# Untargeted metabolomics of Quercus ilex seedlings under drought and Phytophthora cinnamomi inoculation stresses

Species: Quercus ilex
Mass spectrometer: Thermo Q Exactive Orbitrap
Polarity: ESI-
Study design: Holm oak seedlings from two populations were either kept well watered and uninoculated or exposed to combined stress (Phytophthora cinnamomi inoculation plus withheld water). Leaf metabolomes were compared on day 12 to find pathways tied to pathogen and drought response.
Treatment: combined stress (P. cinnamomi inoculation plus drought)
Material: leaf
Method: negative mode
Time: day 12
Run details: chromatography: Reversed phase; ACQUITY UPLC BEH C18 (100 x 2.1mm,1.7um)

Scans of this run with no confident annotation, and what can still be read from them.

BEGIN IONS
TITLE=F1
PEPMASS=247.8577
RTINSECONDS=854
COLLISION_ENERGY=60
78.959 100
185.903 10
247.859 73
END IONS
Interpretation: Reads as inorganic or metal-containing ion. Confidence 0.65.

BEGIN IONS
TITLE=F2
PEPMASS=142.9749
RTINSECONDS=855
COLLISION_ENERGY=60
71.014 10
75.009 5
75.876 5
78.959 100 O3P-
79.974 5
85.030 6
96.970 43 H2O4P-
97.931 5
98.939 9
114.952 12
END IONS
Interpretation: Tentative composition CH4O6P-. Confidence 0.87.

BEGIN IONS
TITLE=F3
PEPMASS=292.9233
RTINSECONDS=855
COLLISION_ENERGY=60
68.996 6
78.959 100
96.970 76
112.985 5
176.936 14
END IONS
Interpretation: Reads as inorganic or metal-containing ion. Confidence 0.80.

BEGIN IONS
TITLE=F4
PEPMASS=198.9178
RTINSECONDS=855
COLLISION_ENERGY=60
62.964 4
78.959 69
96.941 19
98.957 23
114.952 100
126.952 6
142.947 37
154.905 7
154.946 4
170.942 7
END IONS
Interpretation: Reads as inorganic or metal-containing ion. Confidence 0.80. The spectrum may be mixed.

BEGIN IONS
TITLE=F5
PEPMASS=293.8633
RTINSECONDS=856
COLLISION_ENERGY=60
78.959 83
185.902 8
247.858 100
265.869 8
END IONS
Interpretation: Reads as inorganic or metal-containing ion. Confidence 0.80.

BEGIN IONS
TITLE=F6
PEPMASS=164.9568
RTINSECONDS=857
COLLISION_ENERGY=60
78.959 100 O3P-
96.960 7
96.970 51 H2O4P-
END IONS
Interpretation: Tentative composition CH3NaO6P-. This ion alone may not settle the call. Confidence 0.65.

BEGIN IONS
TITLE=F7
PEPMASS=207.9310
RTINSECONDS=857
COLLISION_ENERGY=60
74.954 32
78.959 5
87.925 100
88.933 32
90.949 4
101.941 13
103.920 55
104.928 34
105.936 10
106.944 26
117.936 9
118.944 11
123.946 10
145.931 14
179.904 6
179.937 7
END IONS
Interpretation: Reads as inorganic or metal-containing ion. Confidence 0.80.

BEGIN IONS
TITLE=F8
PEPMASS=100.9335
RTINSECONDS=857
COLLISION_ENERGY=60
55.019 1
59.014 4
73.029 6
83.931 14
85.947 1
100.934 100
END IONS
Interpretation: Formula: undetermined. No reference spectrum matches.

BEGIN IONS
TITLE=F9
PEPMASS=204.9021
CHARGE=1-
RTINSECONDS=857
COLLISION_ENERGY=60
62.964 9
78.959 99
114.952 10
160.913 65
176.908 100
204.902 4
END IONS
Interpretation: Reads as inorganic or metal-containing ion. Confidence 0.80.

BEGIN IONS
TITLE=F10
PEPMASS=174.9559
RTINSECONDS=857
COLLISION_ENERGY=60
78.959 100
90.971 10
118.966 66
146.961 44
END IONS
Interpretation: Reads as inorganic or metal-containing ion. Confidence 0.80.

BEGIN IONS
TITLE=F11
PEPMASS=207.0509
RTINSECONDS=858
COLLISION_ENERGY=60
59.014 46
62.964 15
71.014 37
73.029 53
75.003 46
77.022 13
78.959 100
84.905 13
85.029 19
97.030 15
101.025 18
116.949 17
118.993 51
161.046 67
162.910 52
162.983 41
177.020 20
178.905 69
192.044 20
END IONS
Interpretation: The ion is C7H11O7-. Much of the strong signal is not assigned to this ion.

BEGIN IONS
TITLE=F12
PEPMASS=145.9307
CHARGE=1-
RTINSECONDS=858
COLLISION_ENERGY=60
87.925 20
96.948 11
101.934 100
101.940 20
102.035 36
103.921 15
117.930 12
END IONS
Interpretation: Reads as inorganic or metal-containing ion. Confidence 0.80.

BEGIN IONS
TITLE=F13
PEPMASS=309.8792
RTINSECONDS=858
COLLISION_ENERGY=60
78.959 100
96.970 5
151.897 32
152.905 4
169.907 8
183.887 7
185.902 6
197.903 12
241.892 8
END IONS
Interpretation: Reads as inorganic or metal-containing ion. Confidence 0.80.

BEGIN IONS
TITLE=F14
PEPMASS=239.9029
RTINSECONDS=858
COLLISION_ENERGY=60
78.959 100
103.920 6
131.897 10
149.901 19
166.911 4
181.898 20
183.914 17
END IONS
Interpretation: Reads as inorganic or metal-containing ion. Confidence 0.80.

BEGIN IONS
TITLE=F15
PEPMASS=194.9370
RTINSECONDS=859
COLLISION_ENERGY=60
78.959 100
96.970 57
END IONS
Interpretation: Reads as inorganic or metal-containing ion. Confidence 0.80. The spectrum may be mixed.

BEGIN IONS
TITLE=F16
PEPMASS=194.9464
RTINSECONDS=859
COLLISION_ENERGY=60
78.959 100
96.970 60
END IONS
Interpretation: Reads as inorganic or metal-containing ion. Confidence 0.80.
